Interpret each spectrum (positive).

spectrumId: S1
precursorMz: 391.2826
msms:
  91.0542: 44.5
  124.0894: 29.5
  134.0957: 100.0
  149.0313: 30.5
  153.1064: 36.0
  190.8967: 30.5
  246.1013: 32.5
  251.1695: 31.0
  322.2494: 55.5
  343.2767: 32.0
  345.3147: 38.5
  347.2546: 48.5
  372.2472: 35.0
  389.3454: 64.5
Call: Best ion formula, uncertain: C24H39O4+. This scan alone may not settle the call. Much of the strong signal is not assigned to this ion. Elutes at 657 s.

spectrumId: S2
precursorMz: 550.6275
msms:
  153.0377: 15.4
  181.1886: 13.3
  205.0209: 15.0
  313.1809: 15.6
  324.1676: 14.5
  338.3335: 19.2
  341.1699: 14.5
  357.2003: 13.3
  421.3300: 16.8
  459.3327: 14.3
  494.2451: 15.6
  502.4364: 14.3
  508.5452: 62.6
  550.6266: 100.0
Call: Best ion formula, uncertain: C38H80N+. This scan alone may not settle the call. Much of the strong signal is not assigned to this ion. Elutes at 675 s.

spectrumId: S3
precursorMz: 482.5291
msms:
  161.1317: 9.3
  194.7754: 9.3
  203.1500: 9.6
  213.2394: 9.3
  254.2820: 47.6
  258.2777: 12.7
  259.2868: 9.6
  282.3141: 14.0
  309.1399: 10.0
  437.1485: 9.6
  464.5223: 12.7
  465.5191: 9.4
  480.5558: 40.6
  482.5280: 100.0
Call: Composition C32H68NO+; not identified further. This scan alone may not settle the call. Elutes at 684 s.

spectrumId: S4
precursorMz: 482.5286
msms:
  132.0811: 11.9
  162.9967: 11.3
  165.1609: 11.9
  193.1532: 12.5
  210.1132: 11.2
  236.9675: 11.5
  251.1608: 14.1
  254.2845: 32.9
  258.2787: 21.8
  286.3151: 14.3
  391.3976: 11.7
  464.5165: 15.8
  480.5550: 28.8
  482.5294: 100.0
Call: Composition C32H68NO+; not identified further. This scan alone may not settle the call. Elutes at 715 s.

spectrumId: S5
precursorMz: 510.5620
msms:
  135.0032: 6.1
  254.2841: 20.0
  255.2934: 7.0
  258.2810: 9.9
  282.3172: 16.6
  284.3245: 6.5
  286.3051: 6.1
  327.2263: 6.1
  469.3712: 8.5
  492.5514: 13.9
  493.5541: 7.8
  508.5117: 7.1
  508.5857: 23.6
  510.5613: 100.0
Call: Best ion formula, uncertain: C34H72NO+. Elutes at 726 s.

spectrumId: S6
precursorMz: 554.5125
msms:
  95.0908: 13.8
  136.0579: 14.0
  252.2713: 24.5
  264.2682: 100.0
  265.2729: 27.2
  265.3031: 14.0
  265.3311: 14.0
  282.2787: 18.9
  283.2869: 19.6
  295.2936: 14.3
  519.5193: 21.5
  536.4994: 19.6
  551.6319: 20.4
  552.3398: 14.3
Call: C34H68NO4+; most likely C34H67NO4 as [M+H]+. No structure assigned. Much of the strong signal is not assigned to this ion. Elutes at 733 s.

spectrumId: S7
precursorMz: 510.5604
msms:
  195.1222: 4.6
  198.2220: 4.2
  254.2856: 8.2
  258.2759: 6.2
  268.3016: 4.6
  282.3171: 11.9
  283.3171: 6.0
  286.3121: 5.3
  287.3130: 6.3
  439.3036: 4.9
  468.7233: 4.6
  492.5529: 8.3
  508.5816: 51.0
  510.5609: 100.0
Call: Best ion formula, uncertain: C34H72NO+. This scan alone may not settle the call. Elutes at 760 s.

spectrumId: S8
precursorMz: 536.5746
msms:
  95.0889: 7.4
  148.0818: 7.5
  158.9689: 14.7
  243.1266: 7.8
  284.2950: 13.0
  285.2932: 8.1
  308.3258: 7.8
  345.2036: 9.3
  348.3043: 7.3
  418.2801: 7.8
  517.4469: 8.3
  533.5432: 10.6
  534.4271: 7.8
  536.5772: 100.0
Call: Best ion formula, uncertain: C36H74NO+. This scan alone may not settle the call. Elutes at 765 s.

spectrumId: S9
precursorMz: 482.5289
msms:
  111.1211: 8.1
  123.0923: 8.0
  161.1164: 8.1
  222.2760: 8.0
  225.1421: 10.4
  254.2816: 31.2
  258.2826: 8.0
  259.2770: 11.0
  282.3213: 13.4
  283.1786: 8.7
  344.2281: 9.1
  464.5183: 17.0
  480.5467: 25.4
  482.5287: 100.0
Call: Composition C32H68NO+; not identified further. This scan alone may not settle the call. Elutes at 777 s.

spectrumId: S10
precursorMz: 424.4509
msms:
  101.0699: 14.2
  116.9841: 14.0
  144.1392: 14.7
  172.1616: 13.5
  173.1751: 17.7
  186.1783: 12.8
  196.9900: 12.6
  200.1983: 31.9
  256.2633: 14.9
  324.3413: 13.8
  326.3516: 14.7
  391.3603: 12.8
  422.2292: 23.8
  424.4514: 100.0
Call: Best ion formula, uncertain: C28H58NO+. This scan alone may not settle the call. Much of the strong signal is not assigned to this ion. Elutes at 784 s.

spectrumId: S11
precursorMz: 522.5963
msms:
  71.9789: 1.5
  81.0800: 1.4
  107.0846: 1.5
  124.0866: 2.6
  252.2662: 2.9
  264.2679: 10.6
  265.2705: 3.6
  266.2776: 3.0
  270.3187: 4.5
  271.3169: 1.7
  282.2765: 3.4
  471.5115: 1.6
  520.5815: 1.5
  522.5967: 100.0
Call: Best ion formula, uncertain: C36H76N+. Elutes at 786 s.

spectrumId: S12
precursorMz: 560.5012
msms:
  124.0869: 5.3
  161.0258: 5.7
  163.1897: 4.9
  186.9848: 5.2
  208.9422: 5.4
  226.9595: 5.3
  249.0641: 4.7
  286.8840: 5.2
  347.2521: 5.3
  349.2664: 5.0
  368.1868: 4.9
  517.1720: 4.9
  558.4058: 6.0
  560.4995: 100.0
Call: Composition C34H67NNaO3+; not identified further. This ion alone may not settle the call. Elutes at 788 s.

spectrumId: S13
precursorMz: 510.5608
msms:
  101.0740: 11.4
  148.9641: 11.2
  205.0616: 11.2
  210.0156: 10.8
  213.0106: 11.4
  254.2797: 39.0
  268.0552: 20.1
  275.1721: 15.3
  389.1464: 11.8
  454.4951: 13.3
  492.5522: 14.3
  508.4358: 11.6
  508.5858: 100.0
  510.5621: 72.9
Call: Best ion formula, uncertain: C34H72NO+. This scan alone may not settle the call. Much of the strong signal is not assigned to this ion. Elutes at 790 s.

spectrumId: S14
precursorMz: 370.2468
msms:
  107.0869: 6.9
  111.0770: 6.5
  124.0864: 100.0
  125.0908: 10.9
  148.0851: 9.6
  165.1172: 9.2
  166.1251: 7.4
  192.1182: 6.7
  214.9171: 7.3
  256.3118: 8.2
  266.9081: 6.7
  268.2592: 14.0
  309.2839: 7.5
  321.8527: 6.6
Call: No confident formula. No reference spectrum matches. Elutes at 806 s.

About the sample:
Mass spectrometer: maXis
Run type: medium control
Title: Bicarbonate and Pseudomonas 3D
Tags: 3D Microbial culture
Repository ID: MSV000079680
